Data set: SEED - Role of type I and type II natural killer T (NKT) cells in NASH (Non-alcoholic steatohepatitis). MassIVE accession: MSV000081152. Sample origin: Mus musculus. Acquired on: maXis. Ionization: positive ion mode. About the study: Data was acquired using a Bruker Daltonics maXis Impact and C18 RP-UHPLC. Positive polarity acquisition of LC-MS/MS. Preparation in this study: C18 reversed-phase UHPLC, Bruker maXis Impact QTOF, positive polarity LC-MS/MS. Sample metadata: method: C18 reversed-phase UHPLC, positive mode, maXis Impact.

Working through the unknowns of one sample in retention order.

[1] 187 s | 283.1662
283.1662:999[precursor] 183.1150:436[C9H15N2O2+] 83.0612:193[C4H7N2+] 184.1163:85 101.0608:72[C5H9O2+] 165.1048:60[C9H13N2O+] 136.0767:52[C8H10NO+] 234.9535:51 165.0533:45 95.0608:43[C5H7N2+] 123.0892:40 120.0844:39 130.0867:39[C6H12NO2+] 175.1236:38[C11H15N2+] 181.0991:35[C9H13N2O2+] 137.1087:35[C8H13N2+] 70.0683:34 281.1529:32 110.0592:31 190.0715:31 180.1024:31[C10H14NO2+] 208.1187:29
-> C14H23N2O4+; most likely C14H22N2O4 as [M+H]+. No structure assigned. A better scan would help confirm this. Confidence 0.71.

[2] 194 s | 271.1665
271.1664:999[precursor] 136.0768:195[C8H10NO+] 154.0869:112[C8H12NO2+] 171.1134:87[C8H15N2O2+] 94.0665:69[C6H8N+] 126.0916:56[C7H12NO+] 98.0977:54[C6H12N+] 108.0824:47[C7H10N+] 144.1029:42[C7H14NO2+] 152.0715:41[C8H10NO2+] 253.1556:38[C13H21N2O3+ (H2O lost)] 101.0604:35[C5H9O2+] 226.0489:27 82.0673:27 137.0803:23 100.0778:21 153.1050:20 80.0523:16 96.0459:15[C5H6NO+] 81.0340:14[C5H5O+] 91.0559:13[C7H7+] 84.0818:12[C5H10N+] 108.0445:11[C6H6NO+] 83.0500:10[C5H7O+] 162.0569:8 110.0621:8 145.1067:7 138.0924:7 112.0783:7 209.1281:7 136.0495:7 128.0722:7 135.0936:7 170.0839:7 119.0506:6 172.0946:6
-> C13H23N2O4+; most likely C13H22N2O4 as [M+H]+. No structure assigned. Confidence 0.78.
Chance of each structure for C13H22N2O4 [M+H]+: O=C(O)CCCCN=CCC=NCCCCC(=O)O (in silico), p=0.10; something else, p=0.90

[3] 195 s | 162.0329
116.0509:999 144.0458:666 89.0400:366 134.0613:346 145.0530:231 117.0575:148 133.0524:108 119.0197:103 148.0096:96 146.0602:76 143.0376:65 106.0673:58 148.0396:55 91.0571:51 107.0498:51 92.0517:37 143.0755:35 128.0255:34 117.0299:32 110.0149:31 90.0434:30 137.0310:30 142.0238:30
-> Small ions: 89.0400 C7H5+.

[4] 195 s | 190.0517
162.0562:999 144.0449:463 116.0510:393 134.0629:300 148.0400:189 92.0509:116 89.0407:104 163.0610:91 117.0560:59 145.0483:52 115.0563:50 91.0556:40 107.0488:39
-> Reads as metal adduct ion. Confidence 0.68.

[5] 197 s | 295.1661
295.1661:999[precursor] 195.1138:910[C10H15N2O2+] 133.0771:234[C8H9N2+] 95.0617:113[C5H7N2+] 196.1163:96 177.1027:69[C10H13N2O+] 101.0606:61[C5H9O2+] 83.0504:61[C5H7O+] 197.1288:53[C10H17N2O2+ (C5H6O2 lost)] 136.0617:49[C4H10NO4+] 226.0467:45 252.0474:41 84.0824:34 121.0750:28
-> Ion formula probably C15H23N2O4+. Confidence 0.61.

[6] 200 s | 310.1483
146.0282:999[C5H8NO2S+] 310.1475:526[precursor] 100.0226:257[C4H6NS+] 105.0014:134[C3H5O2S+] 84.0826:47[C5H10N+] 148.0246:41 147.0314:36 264.1447:35 120.0836:33
-> Ion formula probably C16H24NO3S+. Confidence 0.56.
Chance of each structure for C16H23NO3S [M+H]+: CCC(C)(C)c1ccc(OCC2NC(C(=O)O)CS2)cc1, p=0.10; Cc1ccc(C(C)(C)C)c(OCC2NC(C(=O)O)CS2)c1, p=0.08; something else, p=0.82

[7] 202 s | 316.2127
102.0926:999[C5H12NO+] 123.1182:305[C9H15+] 128.1085:143[C7H14NO+] 316.2148:133[precursor] 115.0404:115[C5H7O3+] 84.0822:89[C5H10N+] 81.0719:87 219.1164:74 86.0989:67 103.0953:67 159.1157:46 95.0882:42 184.1693:33
-> C16H30NO5+; most likely C16H29NO5 as [M+H]+. No structure assigned. Class: Fatty Acyls. Confidence 0.89.
Chance of each structure for C16H29NO5 [M+H]+: COC(=O)CCC(=O)OCCN1C(C)(C)CC(O)CC1(C)C, p=0.11; CC1(C)CC(OC(=O)CCCC(=O)O)CC(C)(C)N1CCO (in silico), p=0.03; COC(=O)CCC(=O)OC1CC(C)(C)N(CCO)C(C)(C)C1 (in silico), p=0.03; something else, p=0.83

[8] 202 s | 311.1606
311.1602:999[precursor] 211.1082:491[C10H15N2O3+] 146.0275:301 193.0982:193[C10H13N2O2+] 100.0222:102 212.1101:70 101.0592:69 149.0738:68 110.0733:62 84.0824:58[C5H10N+] 112.0383:54 293.1531:50[C15H21N2O4+ (H2O lost)] 309.1792:50 107.0587:42 147.0320:40 209.1304:40[C11H17N2O2+] 165.1012:37 111.0541:35 176.1289:34[C8H18NO3+] 221.1393:33 161.1094:31[C10H13N2+] 192.0677:31[C10H10NO3+] 120.0826:30[C8H10N+] 253.0907:29 86.0980:28[C5H12N+] 175.0856:28
-> C15H23N2O5+; most likely C15H22N2O5 as [M+H]+. No structure assigned. Class: Carboxylic acids and derivatives. A better scan would help confirm this. Confidence 0.80.

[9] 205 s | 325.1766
325.1768:999[precursor] 225.1247:249[C11H17N2O3+] 207.1138:172[C11H15N2O2+] 307.1653:62[C16H23N2O4+ (H2O lost)] 126.0567:59[C6H8NO2+] 125.0721:38[C6H9N2O+] 226.1277:35 101.0610:28[C5H9O2+] 124.0638:20 208.1169:17 308.1677:15 189.1048:14[C11H13N2O+] 83.0490:13[C5H7O+] 163.0865:13 84.0824:9 151.0882:9 179.1188:9
-> Ion formula probably C16H25N2O5+. A better scan would help confirm this. Confidence 0.70.

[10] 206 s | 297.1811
297.1826:999[precursor] 180.1032:627[C10H14NO2+] 162.0971:97 279.1721:76[C15H23N2O3+ (H2O lost)] 197.1278:71 295.1729:56 181.1029:47[C14H13+] 149.1107:45 156.0757:41 198.1142:41[C10H16NO3+ (C5H9NO lost)] 80.0463:40 84.0816:39[C5H10N+] 120.0801:36 134.0946:36 83.0520:33 248.9432:33 175.1268:33 94.0627:32
-> The ion is C15H25N2O4+. A better scan would help confirm this. Confidence 0.94.

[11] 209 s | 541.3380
541.3391:999[precursor] 191.0713:736[C11H11O3+] 377.2563:370[C20H33N4O3+] 248.1302:149[C14H18NO3+] 129.1395:144[C7H17N2+] 378.2570:114 192.0759:113 319.2019:96 362.2421:90 303.1733:77[C17H23N2O3+] 360.2268:71 247.1436:61 116.0718:59[C5H10NO2+] 155.1180:57[C8H15N2O+] 393.2889:55[C21H37N4O3+] 151.0780:45 351.2725:45[C25H35O+] 217.1350:43[C13H17N2O+] 163.0763:42[C10H11O2+] 112.1137:40[C7H14N+] 277.1918:37[C16H25N2O2+] 98.0986:33 206.1154:31[C7H16N3O4+] 467.2622:31 70.0680:30 136.0760:29 538.1605:28 86.0970:27 110.0719:27 249.1345:27 130.0882:26 525.3135:25 229.2006:25 320.1960:25
-> C30H45N4O5+; most likely C30H44N4O5 as [M+H]+. No structure assigned. Confidence 0.87.

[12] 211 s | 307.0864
307.0871:999[precursor] 124.0878:885[C6H10N3+] 241.1102:737[C13H13N4O+ (H2O2S lost)] 204.0447:706[C6H10N3O3S+] 123.0806:672[C8H11O+] 148.0514:612[C7H6N3O+] 184.0084:494[C7H6NO3S+] 186.0341:430[C6H8N3O2S+] 136.0401:320[C7H6NO2+] 120.0451:317[C7H6NO+] 213.1143:198[C12H13N4+ (CH2O3S lost)] 93.0356:196 122.0723:169[C6H8N3+] 242.1126:147 96.0710:112 108.0444:97[C6H6NO+] 263.9058:80 146.0594:79 209.1293:75 185.0095:72 96.0438:67 116.0716:66[C5H10NO2+] 95.0608:61[C5H7N2+] 185.0712:59 156.0799:54 248.0289:51 84.0804:48[C5H10N+]
-> [M+H]+ of C13H14N4O3S, probably Cc1cc(C)nc(NS(=O)(=O)c2ccc(NC=O)cc2)n1. Class: Benzene and substituted derivatives. Confidence 0.72.
Chance of each structure for C13H14N4O3S [M+H]+: Cc1cc(C)nc(NS(=O)(=O)c2ccc(NC=O)cc2)n1, p=0.72; something else, p=0.28

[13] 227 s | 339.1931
339.1924:999[precursor] 239.1409:266[C12H19N2O3+] 207.1133:119[C11H15N2O2+] 134.0968:92[C9H12N+] 290.8917:60 307.1624:53 217.0847:51[C8H13N2O5+] 337.2057:51
-> Ion formula probably C17H27N2O5+. Confidence 0.62.
Chance of each structure for C17H26N2O5 [M+H]+: COC(=O)CCCCN(C(=O)OC(C)(C)C)c1cc(OC)ccn1, p=0.06; COC(=O)C12CC=CCC(NC(=O)OC(C)(C)C)C(=O)N1CCC2, p=0.04; something else, p=0.90

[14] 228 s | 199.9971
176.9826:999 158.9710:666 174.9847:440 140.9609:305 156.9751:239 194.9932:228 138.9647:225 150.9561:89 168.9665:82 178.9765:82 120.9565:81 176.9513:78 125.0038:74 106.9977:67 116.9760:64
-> Reads as inorganic or metal-containing ion. Confidence 0.80.

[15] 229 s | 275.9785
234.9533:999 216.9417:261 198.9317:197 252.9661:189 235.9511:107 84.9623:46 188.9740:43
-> Reads as inorganic or metal-containing ion. Confidence 0.80.

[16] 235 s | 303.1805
159.1180:999[C12H15+] 119.0862:429[C9H11+] 203.1442:425[C14H19O+] 161.1337:235[C12H17+] 115.0766:212[C6H11O2+] 121.1020:176[C9H13+] 221.1531:151 163.1131:127[C11H15O+] 160.1238:125 133.1037:112 180.1022:98 175.1491:88[C13H19+] 120.0859:83 107.0883:68 84.0820:58 185.1324:54 73.0669:48 93.0716:48[C7H9+] 133.0661:47[C9H9O+] 157.1039:47 179.1085:47 143.0835:46 164.1136:45 123.0823:43[C8H11O+]
-> Ion formula probably C15H27O6+. Confidence 0.75.
